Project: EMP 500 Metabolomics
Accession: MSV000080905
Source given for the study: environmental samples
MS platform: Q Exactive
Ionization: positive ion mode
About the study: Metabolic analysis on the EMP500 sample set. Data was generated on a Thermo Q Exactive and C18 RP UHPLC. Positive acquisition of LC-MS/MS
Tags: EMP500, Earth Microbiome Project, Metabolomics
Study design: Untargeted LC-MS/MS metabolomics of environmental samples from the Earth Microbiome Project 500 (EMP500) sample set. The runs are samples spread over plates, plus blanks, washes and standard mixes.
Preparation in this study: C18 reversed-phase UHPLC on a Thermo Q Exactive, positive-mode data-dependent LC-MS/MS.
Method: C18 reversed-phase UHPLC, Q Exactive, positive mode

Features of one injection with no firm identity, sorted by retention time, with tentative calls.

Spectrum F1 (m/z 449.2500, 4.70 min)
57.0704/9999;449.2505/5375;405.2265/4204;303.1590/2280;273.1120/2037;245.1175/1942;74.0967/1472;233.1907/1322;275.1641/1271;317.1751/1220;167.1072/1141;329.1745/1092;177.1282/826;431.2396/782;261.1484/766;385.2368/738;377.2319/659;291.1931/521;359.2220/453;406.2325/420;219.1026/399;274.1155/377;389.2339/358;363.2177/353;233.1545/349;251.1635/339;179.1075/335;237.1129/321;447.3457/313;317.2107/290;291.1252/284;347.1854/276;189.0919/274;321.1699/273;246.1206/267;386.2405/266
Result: Fragments with one fitting formula: 74.0967 C4H12N+, 57.0704 C4H9+. No formula scored well. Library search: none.

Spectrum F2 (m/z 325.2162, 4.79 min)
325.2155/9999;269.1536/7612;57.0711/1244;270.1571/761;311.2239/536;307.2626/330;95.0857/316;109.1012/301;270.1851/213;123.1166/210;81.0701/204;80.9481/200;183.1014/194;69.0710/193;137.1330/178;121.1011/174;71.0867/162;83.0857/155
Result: Ion C22H29O2+, likely [M+H]+ of C22H28O2; structure open.
Peak formulas, by exact mass: m/z 95.0857 C7H11+; m/z 269.1536 C18H21O2+ (loss of C4H8); m/z 325.2155 C22H29O2+ (precursor)

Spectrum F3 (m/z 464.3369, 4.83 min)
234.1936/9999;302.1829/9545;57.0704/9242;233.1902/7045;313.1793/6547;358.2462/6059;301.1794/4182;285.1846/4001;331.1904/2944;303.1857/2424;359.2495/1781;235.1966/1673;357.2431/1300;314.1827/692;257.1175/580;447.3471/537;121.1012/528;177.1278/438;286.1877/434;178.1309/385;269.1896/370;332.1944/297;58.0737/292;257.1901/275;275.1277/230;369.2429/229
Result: Ion C27H46NO5+, likely [M+NH4]+ of C27H42O5; structure open. Much of the strong signal is not assigned to this ion.

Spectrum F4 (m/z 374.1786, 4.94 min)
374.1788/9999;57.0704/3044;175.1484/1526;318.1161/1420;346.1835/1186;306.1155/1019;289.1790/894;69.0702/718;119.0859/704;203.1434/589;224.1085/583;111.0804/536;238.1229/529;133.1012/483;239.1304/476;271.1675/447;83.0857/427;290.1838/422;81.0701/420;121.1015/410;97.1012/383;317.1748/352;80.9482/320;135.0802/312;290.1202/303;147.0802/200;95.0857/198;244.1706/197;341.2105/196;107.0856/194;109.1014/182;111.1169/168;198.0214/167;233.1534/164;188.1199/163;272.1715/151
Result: Neutral losses: CO to 346.1835, C4H8 to 318.1161, C5H8 to 306.1155. Fragments with one fitting formula: 133.1012 C10H13+, 121.1015 C9H13+, 119.0859 C9H11+, 111.1169 C8H15+, 109.1014 C8H13+, 107.0856 C8H11+, 97.1012 C7H13+, 95.0857 C7H11+, 83.0857 C6H11+, 81.0701 C6H9+, 69.0702 C5H9+, 57.0704 C4H9+. Candidate ion formulas, none certain: C21H28NO3S+, score 0.43. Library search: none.

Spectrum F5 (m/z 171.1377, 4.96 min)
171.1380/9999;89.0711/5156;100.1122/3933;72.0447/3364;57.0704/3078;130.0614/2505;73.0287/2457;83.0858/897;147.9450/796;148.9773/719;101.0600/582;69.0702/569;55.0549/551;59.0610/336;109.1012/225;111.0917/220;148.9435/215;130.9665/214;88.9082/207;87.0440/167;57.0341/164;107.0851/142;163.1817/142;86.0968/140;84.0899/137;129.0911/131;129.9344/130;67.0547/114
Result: Ion formula probably C10H19O2+.

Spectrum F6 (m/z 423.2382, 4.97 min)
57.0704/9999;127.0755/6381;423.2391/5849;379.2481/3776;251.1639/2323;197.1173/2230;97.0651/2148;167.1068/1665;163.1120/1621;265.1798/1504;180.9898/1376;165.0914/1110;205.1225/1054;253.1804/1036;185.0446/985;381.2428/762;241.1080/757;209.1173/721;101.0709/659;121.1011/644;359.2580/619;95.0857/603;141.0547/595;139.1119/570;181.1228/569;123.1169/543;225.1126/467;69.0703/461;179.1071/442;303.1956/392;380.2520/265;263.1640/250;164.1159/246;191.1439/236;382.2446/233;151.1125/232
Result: Neutral losses: CO2 to 379.2481. Candidate ion formulas, none certain: C23H35O7+, score 0.75. Top candidate: [M+H]+ of C23H34O7. Under C23H35O7+: main product ions: 379.2481 C22H35O5+, 265.1798 C16H25O3+, 253.1804 C15H25O3+, 251.1639 C15H23O3+, 241.1080 C12H17O5+, 225.1126 C12H17O4+, 209.1173 C12H17O3+, 205.1225 C13H17O2+, 197.1173 C11H17O3+, 185.0446 C8H9O5+, 181.1228 C11H17O2+, 179.1071 C11H15O2+, 167.1068 C10H15O2+, 165.0914 C10H13O2+, 163.1120 C11H15O+, 141.0547 C7H9O3+, 139.1119 C9H15O+, 127.0755 C7H11O2+, 123.1169 C9H15+, 121.1011 C9H13+, 97.0651 C6H9O+, 95.0857 C7H11+, 69.0703 C5H9+, 57.0704 C4H9+. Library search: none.

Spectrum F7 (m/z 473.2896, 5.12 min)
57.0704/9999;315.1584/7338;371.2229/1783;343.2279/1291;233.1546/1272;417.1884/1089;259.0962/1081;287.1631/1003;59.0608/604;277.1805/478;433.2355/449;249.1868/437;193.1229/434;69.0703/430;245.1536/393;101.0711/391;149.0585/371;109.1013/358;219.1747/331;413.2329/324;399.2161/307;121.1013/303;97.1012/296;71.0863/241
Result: Fragments with one fitting formula: 59.0608 C2H7N2+, 57.0704 C4H9+. No formula scored well. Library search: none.

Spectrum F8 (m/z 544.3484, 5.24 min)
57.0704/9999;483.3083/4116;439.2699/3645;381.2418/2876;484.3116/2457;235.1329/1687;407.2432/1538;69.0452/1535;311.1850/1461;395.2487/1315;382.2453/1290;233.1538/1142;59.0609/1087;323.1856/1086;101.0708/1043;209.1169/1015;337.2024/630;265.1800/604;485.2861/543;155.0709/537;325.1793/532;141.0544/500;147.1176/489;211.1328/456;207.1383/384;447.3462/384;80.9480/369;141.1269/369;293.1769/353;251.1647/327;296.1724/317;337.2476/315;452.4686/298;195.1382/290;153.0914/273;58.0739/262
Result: Fragments with one fitting formula: 155.0709 C8H11O3+, 101.0708 C4H9N2O+, 69.0452 C3H5N2+, 59.0609 C2H7N2+, 57.0704 C4H9+. No formula scored well. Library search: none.

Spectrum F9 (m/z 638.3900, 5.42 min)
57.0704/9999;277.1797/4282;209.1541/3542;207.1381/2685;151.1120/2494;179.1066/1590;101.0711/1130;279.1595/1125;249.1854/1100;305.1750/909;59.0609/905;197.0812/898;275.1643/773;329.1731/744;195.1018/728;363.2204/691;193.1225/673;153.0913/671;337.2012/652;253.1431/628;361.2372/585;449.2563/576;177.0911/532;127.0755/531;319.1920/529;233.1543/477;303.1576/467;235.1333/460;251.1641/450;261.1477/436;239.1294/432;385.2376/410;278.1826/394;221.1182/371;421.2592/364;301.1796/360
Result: Fragments with one fitting formula: 151.1120 C10H15O+, 127.0755 C7H11O2+, 101.0711 C4H9N2O+, 59.0609 C2H7N2+, 57.0704 C4H9+. No formula scored well. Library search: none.

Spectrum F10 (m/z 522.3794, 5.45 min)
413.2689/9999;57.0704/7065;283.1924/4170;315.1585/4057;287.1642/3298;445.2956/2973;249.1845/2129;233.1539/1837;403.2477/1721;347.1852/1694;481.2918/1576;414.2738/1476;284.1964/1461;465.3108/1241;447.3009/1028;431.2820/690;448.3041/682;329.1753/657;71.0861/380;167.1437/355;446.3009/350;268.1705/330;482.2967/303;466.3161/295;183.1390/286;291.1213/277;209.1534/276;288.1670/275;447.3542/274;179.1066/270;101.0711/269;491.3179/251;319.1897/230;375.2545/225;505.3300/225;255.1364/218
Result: Ion formula probably C30H52NO6+.

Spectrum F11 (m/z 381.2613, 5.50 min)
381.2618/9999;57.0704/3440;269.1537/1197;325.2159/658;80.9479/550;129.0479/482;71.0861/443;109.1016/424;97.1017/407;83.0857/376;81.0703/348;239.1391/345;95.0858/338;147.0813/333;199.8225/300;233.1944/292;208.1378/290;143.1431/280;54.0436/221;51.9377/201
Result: Ion formula probably C20H38NaO5+. This ion alone may not settle the call.
Peak formulas, by exact mass: m/z 57.0704 C4H9+; m/z 71.0861 C5H11+; m/z 81.0703 C6H9+; m/z 83.0857 C6H11+; m/z 95.0858 C7H11+; m/z 97.1017 C7H13+; m/z 109.1016 C8H13+; m/z 143.1431 C9H19O+; m/z 147.0813 C10H11O+; m/z 381.2618 C20H38NaO5+ (precursor)

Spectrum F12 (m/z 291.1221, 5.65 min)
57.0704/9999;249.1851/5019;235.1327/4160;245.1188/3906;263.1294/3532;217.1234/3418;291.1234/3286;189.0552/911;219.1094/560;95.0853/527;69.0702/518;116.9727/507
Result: Ion formula probably C16H19O5+.
Peak formulas, by exact mass: m/z 57.0704 C4H9+; m/z 69.0702 C5H9+; m/z 95.0853 C7H11+; m/z 189.0552 C11H9O3+; m/z 217.1234 C14H17O2+ (loss of C2H2O3); m/z 235.1327 C14H19O3+ (loss of C2O2); m/z 263.1294 C15H19O4+ (loss of CO); m/z 291.1234 C16H19O5+ (precursor)

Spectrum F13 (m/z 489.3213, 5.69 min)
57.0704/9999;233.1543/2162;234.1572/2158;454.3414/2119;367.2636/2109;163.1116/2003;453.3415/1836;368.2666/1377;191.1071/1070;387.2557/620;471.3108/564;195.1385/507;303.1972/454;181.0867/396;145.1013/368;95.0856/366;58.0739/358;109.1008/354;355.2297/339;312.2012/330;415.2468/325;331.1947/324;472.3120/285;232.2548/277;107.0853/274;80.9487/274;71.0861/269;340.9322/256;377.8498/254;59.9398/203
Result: Ion formula probably C29H45O6+.
Peak formulas, by exact mass: m/z 57.0704 C4H9+; m/z 163.1116 C11H15O+; m/z 191.1071 C12H15O2+; m/z 195.1385 C12H19O2+; m/z 233.1543 C15H21O2+; m/z 303.1972 C19H27O3+; m/z 367.2636 C25H35O2+; m/z 471.3108 C29H43O5+ (loss of H2O)

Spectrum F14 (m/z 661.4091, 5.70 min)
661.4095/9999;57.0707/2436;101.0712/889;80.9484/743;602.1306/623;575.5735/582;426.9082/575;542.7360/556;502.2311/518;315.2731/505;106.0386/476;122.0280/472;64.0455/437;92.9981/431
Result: Fragments with one fitting formula: 101.0712 C4H9N2O+, 57.0707 C4H9+. No formula scored well. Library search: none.

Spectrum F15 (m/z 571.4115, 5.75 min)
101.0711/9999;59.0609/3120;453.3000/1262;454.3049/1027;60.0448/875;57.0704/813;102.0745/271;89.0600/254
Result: Ion formula probably C34H55N2O5+. This ion alone may not settle the call.
Peak formulas, by exact mass: m/z 57.0704 C4H9+; m/z 59.0609 C2H7N2+; m/z 60.0448 C2H6NO+; m/z 101.0711 C4H9N2O+; m/z 453.3000 C29H41O4+

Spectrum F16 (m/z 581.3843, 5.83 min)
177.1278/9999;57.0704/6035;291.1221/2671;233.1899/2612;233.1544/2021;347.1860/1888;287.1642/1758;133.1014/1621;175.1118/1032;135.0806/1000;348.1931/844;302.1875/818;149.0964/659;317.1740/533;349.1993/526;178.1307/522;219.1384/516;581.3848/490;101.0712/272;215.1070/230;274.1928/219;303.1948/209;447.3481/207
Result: Ion formula probably C36H53O6+.
Structure candidates for C36H52O6 [M+H]+, most likely first: bis[2-(2,4-ditert-butylphenoxy)ethyl] (E)-but-2-enedioate, CC(C)(C)c1ccc(OCCOC(=O)C=CC(=O)OCCOc2ccc(C(C)(C)C)cc2C(C)(C)C)c(C(C)(C)C)c1 19%; other 81%
Peak formulas, by exact mass: m/z 57.0704 C4H9+; m/z 133.1014 C10H13+; m/z 135.0806 C9H11O+; m/z 149.0964 C10H13O+; m/z 175.1118 C12H15O+; m/z 177.1278 C12H17O+; m/z 219.1384 C14H19O2+; m/z 233.1544 C15H21O2+; m/z 233.1899 C16H25O+; m/z 287.1642 C18H23O3+; m/z 291.1221 C16H19O5+; m/z 317.1740 C19H25O4+; m/z 347.1860 C20H27O5+; m/z 581.3848 C36H53O6+ (precursor)
